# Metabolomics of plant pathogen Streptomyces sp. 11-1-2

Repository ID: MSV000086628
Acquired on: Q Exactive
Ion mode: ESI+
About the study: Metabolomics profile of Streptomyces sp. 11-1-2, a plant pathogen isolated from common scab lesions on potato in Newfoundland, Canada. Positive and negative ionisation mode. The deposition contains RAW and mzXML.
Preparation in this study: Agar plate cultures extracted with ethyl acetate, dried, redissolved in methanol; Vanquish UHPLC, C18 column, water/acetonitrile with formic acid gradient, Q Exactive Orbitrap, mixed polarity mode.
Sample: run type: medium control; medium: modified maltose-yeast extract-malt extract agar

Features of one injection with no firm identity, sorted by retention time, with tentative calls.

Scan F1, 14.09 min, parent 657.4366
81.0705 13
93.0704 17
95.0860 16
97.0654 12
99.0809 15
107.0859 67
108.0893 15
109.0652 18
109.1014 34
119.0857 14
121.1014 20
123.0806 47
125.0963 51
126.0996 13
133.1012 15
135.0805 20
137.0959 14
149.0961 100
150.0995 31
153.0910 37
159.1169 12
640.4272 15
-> [M+H]+ of C39H60O8; a weak lead is C=CC=CCCC1OC2CCC3(C)OC4C(O)CC5(C)OC(CCC=C(C)C(C)=CC=O)C(C)CC5OC4CC3OC2CCC1(C)O or something close to it. (p = 0.51).
Structure candidates for C39H60O8 [M+H]+, most likely first: 0.21 C=CC=CCCC1OC2CCC3(C)OC4C(O)CC5(C)OC(CCC=C(C)C(C)=CC=O)C(C)CC5OC4CC3OC2CCC1(C)O | 0.10 C=CC=CCCC1CC(C)(O)CC2OC3CC4OC5CC(C)C(CCC=C(C)C(C)=CC=O)OC5(C)CC(O)C4OC3(C)CCC2O1 | 0.69 none of these

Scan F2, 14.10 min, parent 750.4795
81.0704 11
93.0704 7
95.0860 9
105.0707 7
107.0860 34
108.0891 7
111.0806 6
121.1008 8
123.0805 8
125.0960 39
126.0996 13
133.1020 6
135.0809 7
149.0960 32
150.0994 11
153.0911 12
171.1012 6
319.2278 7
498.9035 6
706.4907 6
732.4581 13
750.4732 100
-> Precursor loses CO2 to 706.4907. By mass alone: 149.0960 C10H13O+, 125.0960 C8H13O+, 107.0860 C8H11+, 95.0860 C7H11+, 81.0704 C6H9+. Formula: undetermined. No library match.

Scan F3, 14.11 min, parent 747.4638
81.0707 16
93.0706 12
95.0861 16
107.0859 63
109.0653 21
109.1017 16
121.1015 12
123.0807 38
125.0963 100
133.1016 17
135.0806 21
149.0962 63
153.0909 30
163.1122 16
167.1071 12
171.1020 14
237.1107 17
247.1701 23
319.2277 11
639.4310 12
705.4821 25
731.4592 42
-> [M+Na]+ of C40H68O11; a weak lead is Nigericin, COC1CC(CC2CCC(C)C(C(C)C(=O)O)O2)OC2(OC(C)(C3CCC(C)(C4OC(C5OC(O)(CO)C(C)CC5C)CC4C)O3)CC2C)C1C or something close to it. This ion alone may not settle the call. (p = 0.62)

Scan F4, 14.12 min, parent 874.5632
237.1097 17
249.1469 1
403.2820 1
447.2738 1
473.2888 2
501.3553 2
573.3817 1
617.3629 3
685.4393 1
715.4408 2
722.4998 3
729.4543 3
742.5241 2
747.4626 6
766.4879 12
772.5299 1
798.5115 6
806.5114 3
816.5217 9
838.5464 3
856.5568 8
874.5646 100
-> Tentative composition C47H81NNaO12+. This ion alone may not settle the call. (p = 0.67)

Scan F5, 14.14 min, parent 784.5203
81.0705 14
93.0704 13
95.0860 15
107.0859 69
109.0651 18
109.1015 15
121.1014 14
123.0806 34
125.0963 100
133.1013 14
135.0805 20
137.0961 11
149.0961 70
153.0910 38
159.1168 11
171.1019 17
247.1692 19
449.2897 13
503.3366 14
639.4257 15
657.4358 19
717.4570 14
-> Fragment formulas: 153.0910 C9H13O2+, 149.0961 C10H13O+, 125.0963 C8H13O+, 107.0859 C8H11+. [M+NH4]+ of C42H70O12; a weak lead is COC1CC(CC2CCC(C)C(C(C)C(=O)O)O2)OC2(OC(C)(C3CCC(C)(C4OC(C5OC(O)(COC(C)=O)C(C)CC5C)CC4C)O3)CC2C)C1C or something close to it. (p = 0.52).
Structure candidates for C42H70O12 [M+NH4]+, most likely first: 0.34 COC1CC(CC2CCC(C)C(C(C)C(=O)O)O2)OC2(OC(C)(C3CCC(C)(C4OC(C5OC(O)(COC(C)=O)C(C)CC5C)CC4C)O3)CC2C)C1C | 0.66 none of these

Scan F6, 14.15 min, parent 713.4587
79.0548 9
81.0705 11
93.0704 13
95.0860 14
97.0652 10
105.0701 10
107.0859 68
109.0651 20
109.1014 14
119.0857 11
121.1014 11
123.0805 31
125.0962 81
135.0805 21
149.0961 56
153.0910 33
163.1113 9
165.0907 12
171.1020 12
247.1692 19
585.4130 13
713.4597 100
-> By mass alone: 149.0961 C10H13O+, 135.0805 C9H11O+, 125.0962 C8H13O+, 123.0805 C8H11O+, 107.0859 C8H11+. Tentative formulas, best first: C35H70O12P+, score 0.27; C37H65N2O11+, score 0.14. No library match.

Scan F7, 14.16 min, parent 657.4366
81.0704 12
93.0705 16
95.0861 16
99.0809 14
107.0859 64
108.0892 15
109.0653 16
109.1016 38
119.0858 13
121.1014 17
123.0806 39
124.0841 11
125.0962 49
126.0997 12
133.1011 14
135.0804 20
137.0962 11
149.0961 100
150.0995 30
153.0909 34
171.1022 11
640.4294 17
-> Main product ions: 149.0961 C10H13O+, 107.0859 C8H11+. [M+H]+ of C39H60O8; a weak lead is C=CC=CCCC1OC2CCC3(C)OC4C(O)CC5(C)OC(CCC=C(C)C(C)=CC=O)C(C)CC5OC4CC3OC2CCC1(C)O or something close to it. (p = 0.51).
Structure candidates for C39H60O8 [M+H]+, most likely first: 0.21 C=CC=CCCC1OC2CCC3(C)OC4C(O)CC5(C)OC(CCC=C(C)C(C)=CC=O)C(C)CC5OC4CC3OC2CCC1(C)O | 0.10 C=CC=CCCC1CC(C)(O)CC2OC3CC4OC5CC(C)C(CCC=C(C)C(C)=CC=O)OC5(C)CC(O)C4OC3(C)CCC2O1 | 0.69 none of these

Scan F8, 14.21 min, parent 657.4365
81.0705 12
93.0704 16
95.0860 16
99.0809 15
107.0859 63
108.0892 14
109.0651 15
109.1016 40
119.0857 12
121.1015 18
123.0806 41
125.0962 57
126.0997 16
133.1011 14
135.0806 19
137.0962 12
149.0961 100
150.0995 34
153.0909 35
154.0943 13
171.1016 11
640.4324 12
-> [M+H]+ of C39H60O8; a weak lead is C=CC=CCCC1OC2CCC3(C)OC4C(O)CC5(C)OC(CCC=C(C)C(C)=CC=O)C(C)CC5OC4CC3OC2CCC1(C)O or something close to it. (p = 0.51).
Structure candidates for C39H60O8 [M+H]+, most likely first: 0.21 C=CC=CCCC1OC2CCC3(C)OC4C(O)CC5(C)OC(CCC=C(C)C(C)=CC=O)C(C)CC5OC4CC3OC2CCC1(C)O | 0.10 C=CC=CCCC1CC(C)(O)CC2OC3CC4OC5CC(C)C(CCC=C(C)C(C)=CC=O)OC5(C)CC(O)C4OC3(C)CCC2O1 | 0.69 none of these
